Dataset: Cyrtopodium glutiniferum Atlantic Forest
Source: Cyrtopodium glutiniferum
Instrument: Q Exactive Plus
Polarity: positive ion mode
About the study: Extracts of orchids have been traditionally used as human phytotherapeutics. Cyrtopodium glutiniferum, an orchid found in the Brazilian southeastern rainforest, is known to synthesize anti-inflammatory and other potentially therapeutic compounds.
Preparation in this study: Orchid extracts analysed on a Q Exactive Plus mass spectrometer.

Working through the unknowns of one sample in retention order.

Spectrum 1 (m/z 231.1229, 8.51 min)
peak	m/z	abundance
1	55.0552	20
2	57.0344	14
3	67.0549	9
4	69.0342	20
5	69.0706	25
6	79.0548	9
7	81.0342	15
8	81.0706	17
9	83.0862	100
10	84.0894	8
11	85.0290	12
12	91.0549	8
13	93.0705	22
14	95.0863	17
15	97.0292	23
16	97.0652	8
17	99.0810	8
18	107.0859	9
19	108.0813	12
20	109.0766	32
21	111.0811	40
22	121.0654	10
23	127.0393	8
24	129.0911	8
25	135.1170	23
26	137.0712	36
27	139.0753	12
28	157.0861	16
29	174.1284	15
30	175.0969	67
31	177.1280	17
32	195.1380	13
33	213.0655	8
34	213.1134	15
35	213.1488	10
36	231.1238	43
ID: A weak lead: MG 8:1;O2, C11H20O6, [M+H-H2O]+. (p = 0.50).
Peak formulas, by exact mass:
231.1238 C11H19O5+ (precursor)
213.1134 C11H17O4+
175.0969 C8H15O4+
157.0861 C8H13O3+
135.1170 C10H15+
129.0911 C7H13O2+
127.0393 C6H7O3+
121.0654 C8H9O+
111.0811 C7H11O+
107.0859 C8H11+
99.0810 C6H11O+
97.0652 C6H9O+
97.0292 C5H5O2+
95.0863 C7H11+
93.0705 C7H9+
91.0549 C7H7+
85.0290 C4H5O2+
83.0862 C6H11+
81.0706 C6H9+
81.0342 C5H5O+
79.0548 C6H7+
69.0706 C5H9+
69.0342 C4H5O+
67.0549 C5H7+
57.0344 C3H5O+
55.0552 C4H7+

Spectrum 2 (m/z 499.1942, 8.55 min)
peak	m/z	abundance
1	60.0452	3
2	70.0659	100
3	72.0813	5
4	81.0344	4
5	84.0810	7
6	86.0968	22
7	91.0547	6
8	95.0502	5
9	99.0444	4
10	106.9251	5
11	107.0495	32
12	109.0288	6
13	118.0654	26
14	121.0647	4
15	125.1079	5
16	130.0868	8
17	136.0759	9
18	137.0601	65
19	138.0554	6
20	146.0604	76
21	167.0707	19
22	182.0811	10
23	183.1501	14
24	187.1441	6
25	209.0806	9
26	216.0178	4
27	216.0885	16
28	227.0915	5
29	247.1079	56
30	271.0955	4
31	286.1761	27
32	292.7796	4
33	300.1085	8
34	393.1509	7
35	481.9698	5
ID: Reads as metal adduct ion. (p = 0.55)

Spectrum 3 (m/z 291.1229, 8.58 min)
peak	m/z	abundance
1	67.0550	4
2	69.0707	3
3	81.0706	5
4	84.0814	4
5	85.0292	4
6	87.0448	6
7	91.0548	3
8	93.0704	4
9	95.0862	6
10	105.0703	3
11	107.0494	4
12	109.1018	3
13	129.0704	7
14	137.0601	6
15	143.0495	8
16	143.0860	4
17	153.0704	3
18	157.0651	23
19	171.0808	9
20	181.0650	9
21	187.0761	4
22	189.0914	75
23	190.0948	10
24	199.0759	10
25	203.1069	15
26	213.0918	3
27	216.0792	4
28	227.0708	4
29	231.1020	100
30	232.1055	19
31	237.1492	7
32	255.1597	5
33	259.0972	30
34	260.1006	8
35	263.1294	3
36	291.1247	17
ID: Likely formula C16H18O5 ([M+H]+, ion C16H19O5+). (p = 0.87).
Peak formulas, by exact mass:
291.1247 C16H19O5+ (precursor)
259.0972 C15H15O4+
231.1020 C14H15O3+
227.0708 C14H11O3+
203.1069 C13H15O2+
199.0759 C13H11O2+
189.0914 C12H13O2+
181.0650 C13H9O+
171.0808 C12H11O+
157.0651 C11H9O+
143.0860 C11H11+
143.0495 C10H7O+
137.0601 C8H9O2+
129.0704 C10H9+
95.0862 C7H11+
87.0448 C4H7O2+
85.0292 C4H5O2+
81.0706 C6H9+
67.0550 C5H7+

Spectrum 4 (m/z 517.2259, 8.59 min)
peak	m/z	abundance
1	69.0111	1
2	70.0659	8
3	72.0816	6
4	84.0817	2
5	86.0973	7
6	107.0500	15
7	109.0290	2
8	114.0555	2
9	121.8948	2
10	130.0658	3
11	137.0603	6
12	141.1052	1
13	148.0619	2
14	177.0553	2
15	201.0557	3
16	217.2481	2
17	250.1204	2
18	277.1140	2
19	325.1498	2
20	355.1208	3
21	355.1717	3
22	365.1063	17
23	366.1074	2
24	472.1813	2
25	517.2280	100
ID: Small ions: 137.0603 C8H9O2+, 130.0658 C9H8N+, 114.0555 C5H8NO2+, 109.0290 C6H5O2+, 107.0500 C7H7O+, 86.0973 C5H12N+. Possible markers: 130.0658 (indole methylene), 86.0973 (leucine or isoleucine immonium). No formula scored well. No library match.

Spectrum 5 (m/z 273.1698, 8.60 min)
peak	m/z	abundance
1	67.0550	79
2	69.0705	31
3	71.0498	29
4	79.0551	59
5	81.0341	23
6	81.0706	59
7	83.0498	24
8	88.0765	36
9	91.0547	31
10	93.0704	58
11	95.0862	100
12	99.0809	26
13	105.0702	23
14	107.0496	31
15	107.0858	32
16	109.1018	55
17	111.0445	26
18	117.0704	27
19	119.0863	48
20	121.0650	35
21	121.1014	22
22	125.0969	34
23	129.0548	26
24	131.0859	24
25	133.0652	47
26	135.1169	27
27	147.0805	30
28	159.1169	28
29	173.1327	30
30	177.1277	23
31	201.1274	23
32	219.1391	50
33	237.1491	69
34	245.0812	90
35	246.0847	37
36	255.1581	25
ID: Likely formula C14H24O5 ([M+H]+, ion C14H25O5+). (p = 0.84).
Peak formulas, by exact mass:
237.1491 C14H21O3+
219.1391 C14H19O2+
201.1274 C14H17O+
177.1277 C12H17O+
173.1327 C13H17+
159.1169 C12H15+
147.0805 C10H11O+
135.1169 C10H15+
133.0652 C9H9O+
131.0859 C10H11+
129.0548 C6H9O3+
125.0969 C8H13O+
121.1014 C9H13+
121.0650 C8H9O+
119.0863 C9H11+
117.0704 C9H9+
111.0445 C6H7O2+
109.1018 C8H13+
107.0858 C8H11+
107.0496 C7H7O+
105.0702 C8H9+
99.0809 C6H11O+
95.0862 C7H11+
93.0704 C7H9+
91.0547 C7H7+
83.0498 C5H7O+
81.0706 C6H9+
81.0341 C5H5O+
79.0551 C6H7+
71.0498 C4H7O+
69.0705 C5H9+
67.0550 C5H7+

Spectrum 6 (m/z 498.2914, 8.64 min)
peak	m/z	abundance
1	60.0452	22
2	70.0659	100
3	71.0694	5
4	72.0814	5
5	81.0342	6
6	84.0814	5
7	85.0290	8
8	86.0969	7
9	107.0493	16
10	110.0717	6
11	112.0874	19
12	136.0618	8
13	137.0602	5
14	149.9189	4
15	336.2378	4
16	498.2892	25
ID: Small ions: 112.0874 C5H10N3+, 110.0717 C5H8N3+, 107.0493 C7H7O+, 86.0969 C5H12N+, 85.0290 C4H5O2+, 84.0814 C5H10N+, 81.0342 C5H5O+. No formula scored well. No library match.

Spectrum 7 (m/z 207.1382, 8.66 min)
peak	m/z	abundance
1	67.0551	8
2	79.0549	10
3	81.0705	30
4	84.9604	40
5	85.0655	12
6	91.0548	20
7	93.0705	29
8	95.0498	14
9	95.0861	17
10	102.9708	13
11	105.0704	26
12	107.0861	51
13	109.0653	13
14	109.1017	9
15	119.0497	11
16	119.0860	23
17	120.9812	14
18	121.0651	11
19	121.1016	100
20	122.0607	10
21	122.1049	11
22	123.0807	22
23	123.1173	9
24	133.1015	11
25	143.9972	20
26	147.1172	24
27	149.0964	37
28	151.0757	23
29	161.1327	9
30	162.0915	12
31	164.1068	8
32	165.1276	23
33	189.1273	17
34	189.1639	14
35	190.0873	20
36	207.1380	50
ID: Likely formula C13H18O2 ([M+H]+, ion C13H19O2+). (p = 0.84).
Peak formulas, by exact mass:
207.1380 C13H19O2+ (precursor)
189.1273 C13H17O+
165.1276 C11H17O+
161.1327 C12H17+
151.0757 C9H11O2+
149.0964 C10H13O+
147.1172 C11H15+
133.1015 C10H13+
123.1173 C9H15+
123.0807 C8H11O+
121.1016 C9H13+
121.0651 C8H9O+
119.0860 C9H11+
119.0497 C8H7O+
109.1017 C8H13+
109.0653 C7H9O+
107.0861 C8H11+
105.0704 C8H9+
95.0861 C7H11+
95.0498 C6H7O+
93.0705 C7H9+
91.0548 C7H7+
85.0655 C5H9O+
81.0705 C6H9+
79.0549 C6H7+
67.0551 C5H7+

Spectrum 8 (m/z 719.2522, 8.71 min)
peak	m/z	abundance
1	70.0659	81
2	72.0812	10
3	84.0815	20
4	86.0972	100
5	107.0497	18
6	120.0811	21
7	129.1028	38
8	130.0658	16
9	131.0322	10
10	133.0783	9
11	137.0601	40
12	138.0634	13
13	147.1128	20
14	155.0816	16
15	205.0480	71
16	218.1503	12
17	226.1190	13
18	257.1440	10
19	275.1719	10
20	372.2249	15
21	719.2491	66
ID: Small ions: 130.0658 C9H8N+, 129.1028 C6H13N2O+, 120.0811 C8H10N+, 107.0497 C7H7O+, 86.0972 C5H12N+, 84.0815 C5H10N+, 72.0812 C4H10N+. Possible markers: 130.0658 (indole methylene), 120.0811 (phenylalanine immonium), 86.0972 (leucine or isoleucine immonium). No formula scored well. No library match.

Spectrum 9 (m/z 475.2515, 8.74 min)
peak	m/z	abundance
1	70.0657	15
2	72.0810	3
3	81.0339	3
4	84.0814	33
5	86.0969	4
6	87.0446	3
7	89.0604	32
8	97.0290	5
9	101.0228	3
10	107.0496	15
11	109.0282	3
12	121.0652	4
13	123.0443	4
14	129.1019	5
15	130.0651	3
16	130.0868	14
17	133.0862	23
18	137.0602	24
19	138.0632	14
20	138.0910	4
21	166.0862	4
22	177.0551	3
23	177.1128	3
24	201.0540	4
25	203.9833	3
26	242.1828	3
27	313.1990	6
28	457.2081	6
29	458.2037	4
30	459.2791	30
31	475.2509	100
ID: Losses from the precursor: C6H10O5 to 313.1990. Small ions: 137.0602 C8H9O2+, 133.0862 C6H13O3+, 130.0868 C6H12NO2+, 123.0443 C7H7O2+, 121.0652 C8H9O+, 107.0496 C7H7O+, 97.0290 C5H5O2+, 89.0604 C4H9O2+, 87.0446 C4H7O2+, 86.0969 C5H12N+, 84.0814 C5H10N+, 81.0339 C5H5O+, 72.0810 C4H10N+, 70.0657 C4H8N+. Possible markers: 133.0862 (polyethylene glycol unit), 89.0604 (polyethylene glycol unit), 84.0814 (lysine or pipecolate immonium). No formula scored well. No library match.

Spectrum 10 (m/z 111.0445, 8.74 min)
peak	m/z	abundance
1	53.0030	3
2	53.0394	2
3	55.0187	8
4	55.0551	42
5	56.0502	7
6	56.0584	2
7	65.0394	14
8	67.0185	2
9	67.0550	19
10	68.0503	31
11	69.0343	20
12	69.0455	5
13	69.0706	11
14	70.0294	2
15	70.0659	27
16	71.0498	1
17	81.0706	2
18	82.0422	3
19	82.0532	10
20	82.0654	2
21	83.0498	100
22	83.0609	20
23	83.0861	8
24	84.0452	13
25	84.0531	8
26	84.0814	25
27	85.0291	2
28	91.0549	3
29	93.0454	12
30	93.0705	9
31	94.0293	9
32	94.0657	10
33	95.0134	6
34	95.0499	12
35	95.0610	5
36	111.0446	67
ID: Losses from the precursor: CO to 83.0498, C2H2O to 69.0343, CO2 to 67.0550, CH2O2 to 65.0394. Small ions: 95.0499 C6H7O+, 95.0134 C5H3O2+, 83.0498 C5H7O+. No formula scored well. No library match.

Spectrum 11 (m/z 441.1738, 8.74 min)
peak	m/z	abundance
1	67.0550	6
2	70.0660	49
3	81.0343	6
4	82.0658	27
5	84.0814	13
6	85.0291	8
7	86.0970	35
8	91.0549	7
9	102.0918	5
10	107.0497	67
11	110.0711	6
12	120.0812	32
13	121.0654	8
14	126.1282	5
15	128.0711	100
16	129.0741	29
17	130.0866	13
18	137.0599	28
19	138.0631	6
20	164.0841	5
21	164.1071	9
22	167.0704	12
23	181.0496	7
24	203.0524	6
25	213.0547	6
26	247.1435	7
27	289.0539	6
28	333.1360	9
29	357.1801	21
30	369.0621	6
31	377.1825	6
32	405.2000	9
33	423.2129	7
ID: Small ions: 130.0866 C6H12NO2+, 128.0711 C6H10NO2+, 126.1282 C8H16N+, 121.0654 C8H9O+, 120.0812 C8H10N+, 107.0497 C7H7O+, 91.0549 C7H7+, 86.0970 C5H12N+, 85.0291 C4H5O2+, 84.0814 C5H10N+, 82.0658 C5H8N+, 81.0343 C5H5O+, 67.0550 C5H7+. Possible markers: 120.0812 (phenylalanine immonium), 86.0970 (leucine or isoleucine immonium). No formula scored well. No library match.

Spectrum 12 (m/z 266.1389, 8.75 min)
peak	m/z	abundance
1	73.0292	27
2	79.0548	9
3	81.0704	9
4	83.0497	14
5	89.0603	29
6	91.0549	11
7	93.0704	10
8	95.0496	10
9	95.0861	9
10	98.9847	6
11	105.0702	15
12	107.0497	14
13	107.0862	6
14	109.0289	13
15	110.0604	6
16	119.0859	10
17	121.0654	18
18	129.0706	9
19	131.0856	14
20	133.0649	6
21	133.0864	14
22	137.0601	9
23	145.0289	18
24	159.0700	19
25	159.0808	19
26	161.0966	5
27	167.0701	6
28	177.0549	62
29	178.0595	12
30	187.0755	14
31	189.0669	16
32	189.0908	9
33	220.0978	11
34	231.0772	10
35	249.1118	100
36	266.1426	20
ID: Composition C14H20NO4+; not identified further. (p = 0.98).
Peak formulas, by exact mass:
266.1426 C14H20NO4+ (precursor)
220.0978 C12H14NO3+
187.0755 C12H11O2+
177.0549 C10H9O3+
167.0701 C9H11O3+
161.0966 C11H13O+
159.0808 C11H11O+
145.0289 C9H5O2+
137.0601 C8H9O2+
133.0649 C9H9O+
131.0856 C10H11+
129.0706 C10H9+
121.0654 C8H9O+
119.0859 C9H11+
109.0289 C6H5O2+
107.0862 C8H11+
107.0497 C7H7O+
105.0702 C8H9+
95.0861 C7H11+
95.0496 C6H7O+
93.0704 C7H9+
91.0549 C7H7+
83.0497 C5H7O+
81.0704 C6H9+
79.0548 C6H7+
73.0292 C3H5O2+

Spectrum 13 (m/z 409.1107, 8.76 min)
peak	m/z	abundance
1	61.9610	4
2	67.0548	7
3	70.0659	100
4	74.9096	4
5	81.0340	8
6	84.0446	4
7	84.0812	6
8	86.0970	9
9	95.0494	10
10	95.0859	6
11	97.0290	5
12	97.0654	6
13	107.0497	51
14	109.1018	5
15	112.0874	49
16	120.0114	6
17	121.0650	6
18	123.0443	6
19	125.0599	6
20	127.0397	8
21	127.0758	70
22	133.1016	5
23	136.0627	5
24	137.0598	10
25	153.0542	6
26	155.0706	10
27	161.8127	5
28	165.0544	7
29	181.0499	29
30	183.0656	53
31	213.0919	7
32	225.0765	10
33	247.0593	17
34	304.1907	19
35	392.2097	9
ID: Losses from the precursor: C6H10O5 to 247.0593. Small ions: 155.0706 C8H11O3+, 136.0627 C5H6N5+, 127.0758 C7H11O2+, 127.0397 C6H7O3+, 125.0599 C7H9O2+, 123.0443 C7H7O2+, 121.0650 C8H9O+, 112.0874 C5H10N3+, 109.1018 C8H13+, 107.0497 C7H7O+, 97.0654 C6H9O+, 95.0859 C7H11+, 95.0494 C6H7O+, 86.0970 C5H12N+, 84.0812 C5H10N+, 81.0340 C5H5O+, 67.0548 C5H7+. No formula scored well. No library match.

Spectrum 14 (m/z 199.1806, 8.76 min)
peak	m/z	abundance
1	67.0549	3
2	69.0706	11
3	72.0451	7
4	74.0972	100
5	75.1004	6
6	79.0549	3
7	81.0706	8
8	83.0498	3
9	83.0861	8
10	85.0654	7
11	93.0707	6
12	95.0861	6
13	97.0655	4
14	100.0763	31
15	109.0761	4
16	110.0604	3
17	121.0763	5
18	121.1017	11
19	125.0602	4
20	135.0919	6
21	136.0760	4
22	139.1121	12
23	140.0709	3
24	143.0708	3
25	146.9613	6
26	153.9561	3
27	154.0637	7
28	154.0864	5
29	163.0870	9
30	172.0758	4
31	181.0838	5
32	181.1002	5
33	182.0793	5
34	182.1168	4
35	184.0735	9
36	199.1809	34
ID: Best ion formula, uncertain: C11H23N2O+. (p = 0.59).
Structure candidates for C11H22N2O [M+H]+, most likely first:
3-cyclohexyl-1,1-diethylurea, CCN(CC)C(=O)NC1CCCCC1 20%
1-butyl-3-cyclohexylurea, CCCCNC(=O)NC1CCCCC1 8%
not listed 72%
Peak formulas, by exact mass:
199.1809 C11H23N2O+ (precursor)
139.1121 C9H15O+
121.1017 C9H13+
100.0763 C5H10NO+
97.0655 C6H9O+
95.0861 C7H11+
93.0707 C7H9+
85.0654 C5H9O+
83.0861 C6H11+
81.0706 C6H9+
74.0972 C4H12N+
72.0451 C3H6NO+
69.0706 C5H9+

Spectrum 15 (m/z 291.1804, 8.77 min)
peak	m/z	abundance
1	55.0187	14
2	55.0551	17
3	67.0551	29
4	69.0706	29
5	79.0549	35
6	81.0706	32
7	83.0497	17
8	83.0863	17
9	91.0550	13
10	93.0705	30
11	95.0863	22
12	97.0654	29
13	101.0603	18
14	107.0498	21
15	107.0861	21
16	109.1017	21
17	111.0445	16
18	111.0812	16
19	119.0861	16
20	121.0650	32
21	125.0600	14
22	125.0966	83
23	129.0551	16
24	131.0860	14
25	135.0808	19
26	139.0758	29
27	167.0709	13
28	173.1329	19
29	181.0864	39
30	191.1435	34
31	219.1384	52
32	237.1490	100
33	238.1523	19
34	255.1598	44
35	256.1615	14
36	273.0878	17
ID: Losses from the precursor: 2 H2O to 255.1598, 3 H2O to 237.1490. Small ions: 129.0551 C6H9O3+, 125.0966 C8H13O+, 111.0812 C7H11O+, 109.1017 C8H13+, 101.0603 C5H9O2+, 97.0654 C6H9O+, 95.0863 C7H11+, 91.0550 C7H7+, 83.0863 C6H11+, 83.0497 C5H7O+, 81.0706 C6H9+, 79.0549 C6H7+, 69.0706 C5H9+. No formula scored well. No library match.
